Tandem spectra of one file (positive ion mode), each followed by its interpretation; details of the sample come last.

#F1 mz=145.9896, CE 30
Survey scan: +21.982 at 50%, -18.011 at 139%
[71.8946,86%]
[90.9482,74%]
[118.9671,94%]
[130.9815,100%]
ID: Reads as inorganic or metal-containing ion. (p = 0.80). RT = 1208 s

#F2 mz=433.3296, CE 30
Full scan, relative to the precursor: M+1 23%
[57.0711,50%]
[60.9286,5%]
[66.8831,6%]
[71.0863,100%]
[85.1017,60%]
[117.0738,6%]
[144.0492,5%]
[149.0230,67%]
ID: Best ion formula, uncertain: C27H45O4+. The call may need more than this one scan. (p = 0.55). RT = 1211 s.
Assigned peaks: 57.0711: C4H9+; 71.0863: C5H11+; 85.1017: C6H13+; 149.0230: C8H5O3+

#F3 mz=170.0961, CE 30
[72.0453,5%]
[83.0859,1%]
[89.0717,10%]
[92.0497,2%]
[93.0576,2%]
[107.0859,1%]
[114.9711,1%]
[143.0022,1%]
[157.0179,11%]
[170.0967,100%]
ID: Composition C12H12N+; not identified further. RT = 1209 s

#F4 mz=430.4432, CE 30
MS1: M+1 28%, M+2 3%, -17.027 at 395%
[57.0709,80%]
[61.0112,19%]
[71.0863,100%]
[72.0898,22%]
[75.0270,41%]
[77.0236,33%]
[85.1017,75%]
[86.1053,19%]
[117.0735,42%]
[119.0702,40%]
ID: Low-mass fragments fit 119.0702 C5H11O3+, 85.1017 C6H13+, 77.0236 C2H5O3+, 71.0863 C5H11+. RT = 1210 s

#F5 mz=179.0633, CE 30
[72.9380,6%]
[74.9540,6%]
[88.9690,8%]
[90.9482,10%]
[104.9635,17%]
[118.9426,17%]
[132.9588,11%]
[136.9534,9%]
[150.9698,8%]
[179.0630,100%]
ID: Reads as inorganic or metal-containing ion. (p = 0.80). RT = 1212 s

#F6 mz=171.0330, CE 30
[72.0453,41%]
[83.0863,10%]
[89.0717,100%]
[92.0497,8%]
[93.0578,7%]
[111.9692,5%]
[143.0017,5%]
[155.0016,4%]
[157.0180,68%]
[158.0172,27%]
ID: Low-mass fragments fit 92.0497 C6H6N+. The spectrum may be mixed. RT = 1210 s

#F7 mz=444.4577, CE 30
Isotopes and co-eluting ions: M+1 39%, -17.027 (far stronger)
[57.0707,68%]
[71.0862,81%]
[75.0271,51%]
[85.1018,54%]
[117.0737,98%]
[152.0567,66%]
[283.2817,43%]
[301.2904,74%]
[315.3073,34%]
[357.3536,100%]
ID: Low-mass fragments fit 85.1018 C6H13+, 71.0862 C5H11+. RT = 1208 s

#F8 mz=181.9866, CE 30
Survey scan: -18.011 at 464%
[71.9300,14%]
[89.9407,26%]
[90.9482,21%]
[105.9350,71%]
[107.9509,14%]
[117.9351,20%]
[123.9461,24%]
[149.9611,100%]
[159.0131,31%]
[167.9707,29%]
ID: Reads as inorganic or metal-containing ion. (p = 0.80). RT = 1208 s

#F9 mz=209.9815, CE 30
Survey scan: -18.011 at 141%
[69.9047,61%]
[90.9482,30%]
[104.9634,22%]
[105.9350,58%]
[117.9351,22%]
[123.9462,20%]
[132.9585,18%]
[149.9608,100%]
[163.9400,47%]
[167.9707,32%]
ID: Reads as inorganic or metal-containing ion. (p = 0.80). RT = 1213 s

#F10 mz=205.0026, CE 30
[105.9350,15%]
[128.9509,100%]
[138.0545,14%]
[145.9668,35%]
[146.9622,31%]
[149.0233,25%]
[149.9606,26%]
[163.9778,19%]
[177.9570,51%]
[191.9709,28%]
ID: Reads as inorganic or metal-containing ion. (p = 0.80). RT = 1212 s

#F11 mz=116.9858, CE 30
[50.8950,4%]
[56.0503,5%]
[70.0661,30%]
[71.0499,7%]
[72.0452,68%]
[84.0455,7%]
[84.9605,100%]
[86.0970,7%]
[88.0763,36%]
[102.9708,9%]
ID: Neutral losses: CH4O to 84.9605. RT = 1208 s

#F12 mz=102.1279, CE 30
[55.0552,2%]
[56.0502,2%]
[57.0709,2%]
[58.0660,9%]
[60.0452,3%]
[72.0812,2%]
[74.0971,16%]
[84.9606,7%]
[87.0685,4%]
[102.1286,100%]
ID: Best ion formula, uncertain: C6H16N+. Likely class: Organonitrogen compounds. (p = 0.66). RT = 1212 s.
Candidates for C6H15N [M+H]+, with the chance of each: Triethylamine, CCN(CC)CC, p=0.39; not listed, p=0.61
Assigned peaks: 55.0552: C4H7+; 57.0709: C4H9+; 58.0660: C3H8N+; 72.0812: C4H10N+; 74.0971: C4H12N+; 102.1286: C6H16N+ precursor

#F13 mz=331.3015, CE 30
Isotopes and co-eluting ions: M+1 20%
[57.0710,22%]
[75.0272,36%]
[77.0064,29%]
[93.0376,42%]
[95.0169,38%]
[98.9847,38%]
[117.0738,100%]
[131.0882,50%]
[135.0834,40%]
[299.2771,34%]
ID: Neutral losses: CH4O to 299.2771. RT = 1212 s

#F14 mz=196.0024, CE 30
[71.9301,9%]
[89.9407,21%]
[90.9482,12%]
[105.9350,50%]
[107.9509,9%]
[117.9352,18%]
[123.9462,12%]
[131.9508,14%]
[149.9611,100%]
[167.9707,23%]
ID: Reads as inorganic or metal-containing ion. (p = 0.80). RT = 1209 s

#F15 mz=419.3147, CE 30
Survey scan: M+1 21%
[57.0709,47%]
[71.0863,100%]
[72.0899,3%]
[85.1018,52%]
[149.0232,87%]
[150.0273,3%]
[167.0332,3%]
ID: Low-mass fragments fit 85.1018 C6H13+, 71.0863 C5H11+. RT = 1210 s

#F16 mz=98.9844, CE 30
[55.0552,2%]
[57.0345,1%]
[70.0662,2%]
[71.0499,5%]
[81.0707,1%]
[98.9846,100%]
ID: Unknown. RT = 1210 s

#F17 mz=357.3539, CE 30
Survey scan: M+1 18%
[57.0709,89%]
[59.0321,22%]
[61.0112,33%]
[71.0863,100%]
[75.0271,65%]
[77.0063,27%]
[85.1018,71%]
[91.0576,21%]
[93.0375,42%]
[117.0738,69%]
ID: Low-mass fragments fit 85.1018 C6H13+, 71.0863 C5H11+. RT = 1213 s

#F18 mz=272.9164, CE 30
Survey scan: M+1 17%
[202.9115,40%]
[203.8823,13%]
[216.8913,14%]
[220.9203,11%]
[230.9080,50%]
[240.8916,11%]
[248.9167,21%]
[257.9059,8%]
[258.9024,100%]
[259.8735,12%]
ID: Reads as inorganic or metal-containing ion. (p = 0.80). RT = 1210 s

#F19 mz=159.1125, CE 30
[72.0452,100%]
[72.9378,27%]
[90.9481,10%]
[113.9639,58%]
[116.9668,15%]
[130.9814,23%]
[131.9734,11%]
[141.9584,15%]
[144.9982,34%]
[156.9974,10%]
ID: Likely formula C7H14N2O2 ([M+H]+, ion C7H15N2O2+). RT = 1208 s

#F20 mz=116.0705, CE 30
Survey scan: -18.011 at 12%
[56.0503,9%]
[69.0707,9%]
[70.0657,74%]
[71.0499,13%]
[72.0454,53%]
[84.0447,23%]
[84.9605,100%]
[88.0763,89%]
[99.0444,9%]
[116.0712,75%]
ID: Likely formula C5H9NO2 ([M+H]+, ion C5H10NO2+). (p = 0.77). RT = 1208 s.
Assigned peaks: 56.0503: C3H6N+; 70.0657: C4H8N+; 71.0499: C4H7O+; 72.0454: C3H6NO+; 84.0447: C4H6NO+; 88.0763: C4H10NO+; 99.0444: C5H7O2+; 116.0712: C5H10NO2+ precursor

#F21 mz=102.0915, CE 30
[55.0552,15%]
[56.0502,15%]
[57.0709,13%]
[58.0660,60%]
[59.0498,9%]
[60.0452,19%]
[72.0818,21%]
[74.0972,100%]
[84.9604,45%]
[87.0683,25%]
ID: Best ion formula, uncertain: C5H12NO+. (p = 0.84). RT = 1208 s.
Assigned peaks: 55.0552: C4H7+; 56.0502: C3H6N+; 57.0709: C4H9+; 58.0660: C3H8N+; 59.0498: C3H7O+; 60.0452: C2H6NO+; 72.0818: C4H10N+; 74.0972: C4H12N+

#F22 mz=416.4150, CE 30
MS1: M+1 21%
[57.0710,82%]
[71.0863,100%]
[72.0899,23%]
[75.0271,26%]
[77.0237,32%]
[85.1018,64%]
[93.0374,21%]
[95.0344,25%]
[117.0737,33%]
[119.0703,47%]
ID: Low-mass fragments fit 119.0703 C5H11O3+, 85.1018 C6H13+, 77.0237 C2H5O3+, 71.0863 C5H11+. RT = 1213 s

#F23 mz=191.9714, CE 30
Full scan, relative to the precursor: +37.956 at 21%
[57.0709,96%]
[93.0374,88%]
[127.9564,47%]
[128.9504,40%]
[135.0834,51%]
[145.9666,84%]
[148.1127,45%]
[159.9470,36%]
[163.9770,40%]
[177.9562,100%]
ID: Reads as inorganic or metal-containing ion. (p = 0.80). RT = 1209 s

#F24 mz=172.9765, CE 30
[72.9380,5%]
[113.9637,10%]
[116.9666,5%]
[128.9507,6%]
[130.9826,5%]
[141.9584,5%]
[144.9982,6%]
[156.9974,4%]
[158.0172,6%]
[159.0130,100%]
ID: Reads as inorganic or metal-containing ion. (p = 0.80). RT = 1209 s

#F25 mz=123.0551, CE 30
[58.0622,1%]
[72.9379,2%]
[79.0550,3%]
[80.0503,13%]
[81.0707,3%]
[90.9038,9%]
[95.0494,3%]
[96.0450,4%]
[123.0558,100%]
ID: [M+H]+ of C6H6N2O; best candidate, uncertain: Nicotinamide, NC(=O)c1cccnc1. RT = 1210 s

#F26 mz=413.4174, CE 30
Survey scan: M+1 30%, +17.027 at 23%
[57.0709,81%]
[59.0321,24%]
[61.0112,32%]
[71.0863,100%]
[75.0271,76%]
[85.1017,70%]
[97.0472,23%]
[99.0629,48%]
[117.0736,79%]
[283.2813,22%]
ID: Low-mass fragments fit 85.1017 C6H13+, 71.0863 C5H11+. RT = 1211 s

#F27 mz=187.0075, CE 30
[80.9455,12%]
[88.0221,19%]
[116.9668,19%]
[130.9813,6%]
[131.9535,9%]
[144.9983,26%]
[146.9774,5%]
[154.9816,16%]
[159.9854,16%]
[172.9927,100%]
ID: Neutral losses: CH4O to 154.9816, C2H2O to 144.9983. RT = 1207 s

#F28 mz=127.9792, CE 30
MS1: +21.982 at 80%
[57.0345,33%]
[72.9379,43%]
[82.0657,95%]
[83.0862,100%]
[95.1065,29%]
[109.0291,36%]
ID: Likely iron adduct ion: FeC3H6NO+. This scan alone may not settle the call. (p = 0.92). RT = 1211 s

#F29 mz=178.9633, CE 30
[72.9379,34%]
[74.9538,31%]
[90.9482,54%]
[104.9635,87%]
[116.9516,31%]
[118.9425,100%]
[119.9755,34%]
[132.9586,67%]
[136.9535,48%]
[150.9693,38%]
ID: Reads as inorganic or metal-containing ion. (p = 0.80). RT = 1209 s

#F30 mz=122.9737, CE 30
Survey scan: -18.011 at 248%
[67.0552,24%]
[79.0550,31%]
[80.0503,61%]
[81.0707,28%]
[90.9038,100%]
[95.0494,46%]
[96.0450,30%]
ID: Unknown. RT = 1212 s

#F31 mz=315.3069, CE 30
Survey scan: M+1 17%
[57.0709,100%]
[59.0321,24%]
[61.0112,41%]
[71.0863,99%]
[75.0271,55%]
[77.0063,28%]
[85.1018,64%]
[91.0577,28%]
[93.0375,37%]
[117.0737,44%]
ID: Low-mass fragments fit 85.1018 C6H13+, 71.0863 C5H11+. RT = 1213 s

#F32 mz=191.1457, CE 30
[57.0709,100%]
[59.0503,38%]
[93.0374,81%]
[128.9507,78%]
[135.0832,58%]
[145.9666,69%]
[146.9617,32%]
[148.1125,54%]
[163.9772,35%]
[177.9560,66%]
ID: Neutral losses: C4H8 to 135.0832. RT = 1210 s

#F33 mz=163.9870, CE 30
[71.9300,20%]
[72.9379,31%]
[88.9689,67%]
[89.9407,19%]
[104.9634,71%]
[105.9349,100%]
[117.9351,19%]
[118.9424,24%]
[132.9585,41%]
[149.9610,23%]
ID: Reads as inorganic or metal-containing ion. (p = 0.80). RT = 1208 s

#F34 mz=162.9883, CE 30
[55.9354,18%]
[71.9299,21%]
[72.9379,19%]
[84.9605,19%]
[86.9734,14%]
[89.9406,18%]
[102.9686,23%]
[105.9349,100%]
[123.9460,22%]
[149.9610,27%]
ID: Reads as inorganic or metal-containing ion. (p = 0.80). RT = 1208 s

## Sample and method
Organism: Homo sapiens
Instrument: Agilent 6545 QTOF
Preparation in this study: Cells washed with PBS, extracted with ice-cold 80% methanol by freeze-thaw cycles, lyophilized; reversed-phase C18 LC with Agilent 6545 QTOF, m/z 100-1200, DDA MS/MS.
This injection: strain: MDA-MB-231; extract: 80% methanol; material: breast cancer cells; genotype: KDM2B knockdown (shKDM2B); chromatography: Reversed phase; Agilent InfityLab Poroshell 120 SB-C18 (100 x 2.1mm, 2.7um)
Study: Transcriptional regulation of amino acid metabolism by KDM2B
